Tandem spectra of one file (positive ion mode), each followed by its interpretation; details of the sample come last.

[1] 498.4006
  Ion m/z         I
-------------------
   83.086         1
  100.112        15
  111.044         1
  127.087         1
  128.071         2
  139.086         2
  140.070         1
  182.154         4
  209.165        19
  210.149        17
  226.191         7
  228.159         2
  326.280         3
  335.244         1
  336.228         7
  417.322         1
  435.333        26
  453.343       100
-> Best ion formula, uncertain: C25H56NO8+. The call may need more than this one scan. Estimated probability 0.62. Eluted at 4.7 min.
Peak assignments: 453.343 C23H49O8+ (C2H7N lost) | 435.333 C23H47O7+ (C2H9NO lost) | 210.149 C12H20NO2+ | 182.154 C11H20NO+
Possible structures for C25H52O8 [M+NH4]+ (probability): CCCCCCCCCCCOCCOCCOCCOCCOCCOCCOCCO 0.35 | not listed 0.65

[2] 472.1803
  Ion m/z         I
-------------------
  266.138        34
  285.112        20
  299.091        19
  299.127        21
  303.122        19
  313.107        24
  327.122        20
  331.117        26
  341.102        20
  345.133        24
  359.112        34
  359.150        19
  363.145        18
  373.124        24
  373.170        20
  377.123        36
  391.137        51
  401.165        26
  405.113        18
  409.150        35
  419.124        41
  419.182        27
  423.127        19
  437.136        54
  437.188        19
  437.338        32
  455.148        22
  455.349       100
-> Composition C21H30NO11+; not identified further. Eluted at 4.7 min.

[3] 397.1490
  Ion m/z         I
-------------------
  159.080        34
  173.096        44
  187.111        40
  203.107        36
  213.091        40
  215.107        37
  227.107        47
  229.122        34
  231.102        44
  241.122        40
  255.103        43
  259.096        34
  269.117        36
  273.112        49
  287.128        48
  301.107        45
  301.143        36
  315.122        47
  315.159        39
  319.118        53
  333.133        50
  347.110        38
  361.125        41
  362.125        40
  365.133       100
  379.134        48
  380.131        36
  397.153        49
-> C19H25O9+; most likely C19H24O9 as [M+H]+. No structure assigned. Estimated probability 0.93. Eluted at 4.8 min.
Peak assignments: 397.153 precursor | 333.133 C18H21O6+ (CH2O2 + H2O lost) | 319.118 C17H19O6+ (C2H6O3 lost) | 315.122 C18H19O5+ (CH6O4 lost) | 301.143 C18H21O4+ (CH4O5 lost) | 301.107 C17H17O5+ (C2H8O4 lost) | 287.128 C17H19O4+ | 273.112 C16H17O4+ | 269.117 C17H17O3+ | 259.096 C15H15O4+ | 241.122 C16H17O2+ | 231.102 C14H15O3+ | 229.122 C15H17O2+ | 227.107 C15H15O2+ | 215.107 C14H15O2+ | 213.091 C14H13O2+ | 203.107 C13H15O2+ | 187.111 C13H15O+ | 173.096 C12H13O+ | 159.080 C11H11O+

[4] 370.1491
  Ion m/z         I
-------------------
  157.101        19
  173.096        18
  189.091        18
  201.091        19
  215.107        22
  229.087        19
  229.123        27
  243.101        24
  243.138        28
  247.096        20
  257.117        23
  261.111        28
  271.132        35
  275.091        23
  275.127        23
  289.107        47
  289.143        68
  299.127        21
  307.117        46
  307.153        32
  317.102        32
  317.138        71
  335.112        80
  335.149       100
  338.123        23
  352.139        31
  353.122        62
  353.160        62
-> Composition C17H24NO8+; not identified further. Estimated probability 0.99. Eluted at 4.8 min.
Peak assignments: 353.122 C17H21O8+ (NH3 lost) | 352.139 C17H22NO7+ (H2O lost) | 338.123 C16H20NO7+ (CH4O lost) | 335.112 C17H19O7+ (H2O + NH3 lost) | 317.102 C17H17O6+ (2 H2O + NH3 lost) | 307.117 C16H19O6+ (CH5NO2 lost) | 289.107 C16H17O5+ (CH7NO3 lost) | 275.127 C16H19O4+ (CH5NO4 lost) | 275.091 C15H15O5+ (C2H9NO3 lost) | 261.111 C15H17O4+ | 257.117 C16H17O3+ | 247.096 C14H15O4+ | 243.138 C16H19O2+ | 243.101 C15H15O3+ | 229.123 C15H17O2+ | 215.107 C14H15O2+ | 201.091 C13H13O2+ | 189.091 C12H13O2+ | 173.096 C12H13O+ | 157.101 C12H13+

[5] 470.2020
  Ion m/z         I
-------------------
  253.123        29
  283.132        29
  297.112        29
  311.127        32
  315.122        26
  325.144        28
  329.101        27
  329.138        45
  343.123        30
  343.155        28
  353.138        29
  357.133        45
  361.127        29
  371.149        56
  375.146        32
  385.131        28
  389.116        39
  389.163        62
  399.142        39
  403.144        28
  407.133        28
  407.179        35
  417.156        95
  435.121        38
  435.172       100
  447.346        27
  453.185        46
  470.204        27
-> Composition C22H32NO10+; not identified further. Eluted at 4.8 min.

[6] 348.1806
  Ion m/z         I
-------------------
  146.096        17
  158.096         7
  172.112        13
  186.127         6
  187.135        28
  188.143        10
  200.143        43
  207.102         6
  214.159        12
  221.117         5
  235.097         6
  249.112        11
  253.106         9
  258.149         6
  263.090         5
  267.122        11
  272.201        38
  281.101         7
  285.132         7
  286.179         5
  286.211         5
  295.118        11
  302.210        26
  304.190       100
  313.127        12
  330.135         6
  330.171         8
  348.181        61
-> Best ion formula, uncertain: C19H26NO5+. This scan alone may not settle the call. Estimated probability 0.70. Eluted at 4.8 min.
Peak assignments: 348.181 precursor | 330.171 C19H24NO4+ (H2O lost) | 304.190 C18H26NO3+ (CO2 lost) | 286.179 C18H24NO2+ (CH2O3 lost) | 267.122 C14H19O5+ (C5H7N lost) | 263.090 C14H15O5+ (C5H11N lost) | 258.149 C16H20NO2+ (C3H6O3 lost) | 253.106 C13H17O5+ (C6H9N lost) | 249.112 C14H17O4+ (C5H9NO lost) | 235.097 C13H15O4+ | 221.117 C13H17O3+ | 214.159 C15H20N+ | 207.102 C12H15O3+ | 200.143 C14H18N+ | 188.143 C13H18N+ | 187.135 C13H17N+• | 186.127 C13H16N+ | 172.112 C12H14N+ | 158.096 C11H12N+ | 146.096 C10H12N+

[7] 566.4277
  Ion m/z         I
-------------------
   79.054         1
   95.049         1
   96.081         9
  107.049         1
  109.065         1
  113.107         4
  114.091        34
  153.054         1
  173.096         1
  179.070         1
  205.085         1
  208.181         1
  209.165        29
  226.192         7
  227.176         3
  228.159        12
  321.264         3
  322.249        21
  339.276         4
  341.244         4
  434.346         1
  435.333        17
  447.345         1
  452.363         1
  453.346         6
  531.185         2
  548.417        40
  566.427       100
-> Tentatively O=C1CCCCCNC(=O)CCCCCNC(=O)CCCCCNC(=O)CCCCCNC(=O)CCCCCN1 (C30H55N5O5, [M+H]+). Estimated probability 0.58. Eluted at 4.9 min.
Peak assignments: 566.427 precursor | 548.417 C30H54N5O4+ (H2O lost) | 435.333 C24H43N4O3+ | 341.244 C18H33N2O4+ | 339.276 C18H35N4O2+ | 322.249 C18H32N3O2+ | 228.159 C12H22NO3+ | 227.176 C12H23N2O2+ | 226.192 C12H24N3O+ | 209.165 C12H21N2O+ | 114.091 C6H12NO+ | 113.107 C6H13N2+ | 96.081 C6H10N+
Possible structures for C30H55N5O5 [M+H]+ (probability): O=C1CCCCCNC(=O)CCCCCNC(=O)CCCCCNC(=O)CCCCCNC(=O)CCCCCN1 0.58 | not listed 0.42

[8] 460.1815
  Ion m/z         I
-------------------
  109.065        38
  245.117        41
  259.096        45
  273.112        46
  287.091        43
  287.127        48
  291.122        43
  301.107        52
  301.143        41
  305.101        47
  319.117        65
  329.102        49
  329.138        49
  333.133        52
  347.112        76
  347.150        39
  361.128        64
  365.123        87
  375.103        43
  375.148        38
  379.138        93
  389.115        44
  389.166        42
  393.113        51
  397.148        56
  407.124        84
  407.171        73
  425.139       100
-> C20H30NO11+; most likely C20H26O11 as [M+NH4]+. No structure assigned. Estimated probability 0.96. Eluted at 4.9 min.
Peak assignments: 379.138 C19H23O8+ (CH7NO3 lost) | 365.123 C18H21O8+ (C2H9NO3 lost) | 361.128 C19H21O7+ (CH9NO4 lost) | 347.150 C19H23O6+ | 347.112 C18H19O7+ | 333.133 C18H21O6+ | 329.138 C19H21O5+ | 329.102 C18H17O6+ | 319.117 C17H19O6+ | 301.143 C18H21O4+ | 301.107 C17H17O5+ | 291.122 C16H19O5+ | 287.127 C17H19O4+ | 245.117 C15H17O3+ | 109.065 C7H9O+

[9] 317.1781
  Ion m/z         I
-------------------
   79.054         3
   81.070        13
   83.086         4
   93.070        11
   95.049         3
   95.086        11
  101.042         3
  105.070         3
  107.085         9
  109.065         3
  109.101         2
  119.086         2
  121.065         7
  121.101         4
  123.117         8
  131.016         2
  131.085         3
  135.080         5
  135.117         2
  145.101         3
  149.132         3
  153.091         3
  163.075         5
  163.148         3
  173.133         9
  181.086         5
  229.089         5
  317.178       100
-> Formula candidates: C16H29O4S+, score 0.55. The first would be C16H28O4S as [M+H]+. If C16H29O4S+: fragments: 229.089 C11H17O3S+, 181.086 C10H13O3+, 173.133 C13H17+, 163.148 C12H19+, 163.075 C10H11O2+, 153.091 C9H13O2+, 149.132 C11H17+, 145.101 C11H13+, 135.117 C10H15+, 135.080 C9H11O+, 131.085 C10H11+, 131.016 C5H7O2S+, 123.117 C9H15+, 121.101 C9H13+, 121.065 C8H9O+, 119.086 C9H11+, 109.101 C8H13+, 109.065 C7H9O+, 107.085 C8H11+, 105.070 C8H9+, 101.042 C5H9S+, 95.086 C7H11+, 95.049 C6H7O+, 93.070 C7H9+, 83.086 C6H11+, 81.070 C6H9+, 79.054 C6H7+. Eluted at 4.9 min.

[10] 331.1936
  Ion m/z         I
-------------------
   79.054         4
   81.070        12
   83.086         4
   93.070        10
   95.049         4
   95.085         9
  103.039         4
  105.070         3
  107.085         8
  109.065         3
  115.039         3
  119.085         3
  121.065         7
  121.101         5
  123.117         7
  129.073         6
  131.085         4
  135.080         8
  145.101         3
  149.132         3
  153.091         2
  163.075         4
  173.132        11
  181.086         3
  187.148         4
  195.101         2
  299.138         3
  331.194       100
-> Formula candidates: C17H31O4S+, score 0.64. The first would be C17H30O4S as [M+H]+. If C17H31O4S+: main product ions: 195.101 C11H15O3+, 187.148 C14H19+, 181.086 C10H13O3+, 173.132 C13H17+, 163.075 C10H11O2+, 153.091 C9H13O2+, 149.132 C11H17+, 145.101 C11H13+, 135.080 C9H11O+, 131.085 C10H11+, 129.073 C7H13S+, 123.117 C9H15+, 121.101 C9H13+, 121.065 C8H9O+, 119.085 C9H11+, 115.039 C5H7O3+, 109.065 C7H9O+, 107.085 C8H11+, 105.070 C8H9+, 103.039 C4H7O3+, 95.085 C7H11+, 95.049 C6H7O+, 93.070 C7H9+, 83.086 C6H11+, 81.070 C6H9+, 79.054 C6H7+. Eluted at 5.0 min.

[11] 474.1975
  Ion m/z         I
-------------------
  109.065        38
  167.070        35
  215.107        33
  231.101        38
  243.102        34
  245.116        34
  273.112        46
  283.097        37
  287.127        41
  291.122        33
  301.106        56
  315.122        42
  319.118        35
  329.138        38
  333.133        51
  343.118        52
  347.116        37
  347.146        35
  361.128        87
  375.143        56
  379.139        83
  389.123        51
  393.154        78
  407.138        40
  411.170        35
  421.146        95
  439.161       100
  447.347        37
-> C21H32NO11+; most likely C21H28O11 as [M+NH4]+. No structure assigned. Estimated probability 0.90. Eluted at 5.0 min.
Peak assignments: 393.154 C20H25O8+ (CH7NO3 lost) | 389.123 C20H21O8+ (CH11NO3 lost) | 379.139 C19H23O8+ (C2H9NO3 lost) | 375.143 C20H23O7+ (CH9NO4 lost) | 361.128 C19H21O7+ | 343.118 C19H19O6+ | 333.133 C18H21O6+ | 329.138 C19H21O5+ | 315.122 C18H19O5+ | 291.122 C16H19O5+ | 243.102 C15H15O3+ | 231.101 C14H15O3+ | 215.107 C14H15O2+ | 167.070 C9H11O3+ | 109.065 C7H9O+

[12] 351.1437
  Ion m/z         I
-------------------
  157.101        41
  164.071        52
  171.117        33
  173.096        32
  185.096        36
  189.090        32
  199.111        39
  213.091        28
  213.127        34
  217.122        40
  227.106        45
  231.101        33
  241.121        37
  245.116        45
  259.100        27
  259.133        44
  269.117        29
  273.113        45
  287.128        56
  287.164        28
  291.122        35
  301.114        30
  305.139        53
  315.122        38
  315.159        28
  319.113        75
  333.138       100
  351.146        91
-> Neutral losses: 2 H2O to 315.122, CH2O2 to 305.139, C2H4O2 to 291.122, CH2O2 + H2O to 287.128. Low-mass fragments fit 171.117 C13H15+, 157.101 C12H13+. Eluted at 5.1 min.

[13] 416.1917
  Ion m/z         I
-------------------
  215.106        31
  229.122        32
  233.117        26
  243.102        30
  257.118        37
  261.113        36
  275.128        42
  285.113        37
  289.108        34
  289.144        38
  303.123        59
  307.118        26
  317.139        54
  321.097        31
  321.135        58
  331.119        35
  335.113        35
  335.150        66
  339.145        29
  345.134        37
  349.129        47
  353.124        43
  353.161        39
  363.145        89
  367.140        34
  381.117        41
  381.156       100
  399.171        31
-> C19H30NO9+; most likely C19H26O9 as [M+NH4]+. No structure assigned. Eluted at 5.1 min.

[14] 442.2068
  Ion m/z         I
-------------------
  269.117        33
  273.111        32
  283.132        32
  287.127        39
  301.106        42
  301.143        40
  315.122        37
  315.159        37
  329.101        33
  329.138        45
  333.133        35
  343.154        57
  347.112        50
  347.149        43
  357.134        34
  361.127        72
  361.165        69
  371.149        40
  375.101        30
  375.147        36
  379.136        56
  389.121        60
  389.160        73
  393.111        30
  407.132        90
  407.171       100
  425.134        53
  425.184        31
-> C21H32NO9+; most likely C21H28O9 as [M+NH4]+. No structure assigned. Eluted at 5.1 min.

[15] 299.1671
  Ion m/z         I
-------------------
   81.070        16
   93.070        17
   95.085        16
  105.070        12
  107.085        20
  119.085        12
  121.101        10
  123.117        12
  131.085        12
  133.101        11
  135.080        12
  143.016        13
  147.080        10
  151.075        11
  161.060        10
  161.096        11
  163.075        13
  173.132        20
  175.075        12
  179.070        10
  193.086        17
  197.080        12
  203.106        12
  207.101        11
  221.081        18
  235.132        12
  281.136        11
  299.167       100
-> Best ion formula, uncertain: C16H27O3S+. This scan alone may not settle the call. Estimated probability 0.73. Eluted at 5.1 min.
Peak assignments: 299.167 precursor | 235.132 C14H19O3+ (C2H8S lost) | 207.101 C12H15O3+ (C4H12S lost) | 203.106 C13H15O2+ (C3H12OS lost) | 193.086 C11H13O3+ | 179.070 C10H11O3+ | 173.132 C13H17+ | 163.075 C10H11O2+ | 161.096 C11H13O+ | 161.060 C10H9O2+ | 151.075 C9H11O2+ | 147.080 C10H11O+ | 143.016 C6H7O2S+ | 135.080 C9H11O+ | 133.101 C10H13+ | 131.085 C10H11+ | 123.117 C9H15+ | 121.101 C9H13+ | 119.085 C9H11+ | 107.085 C8H11+ | 105.070 C8H9+ | 95.085 C7H11+ | 93.070 C7H9+ | 81.070 C6H9+

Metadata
Source given for the study: environmental samples
Instrument: Q Exactive
Preparation in this study: Seawater acidified, solid phase extraction on PPL cartridges, eluted with 100% methanol; reverse phase C18 LC-MS on Q Exactive, positive electrospray.
Extract: solid phase extraction (PPL), methanol
Material: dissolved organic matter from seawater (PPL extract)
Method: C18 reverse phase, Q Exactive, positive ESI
Dataset: Lab ETNP 2017 and 2018
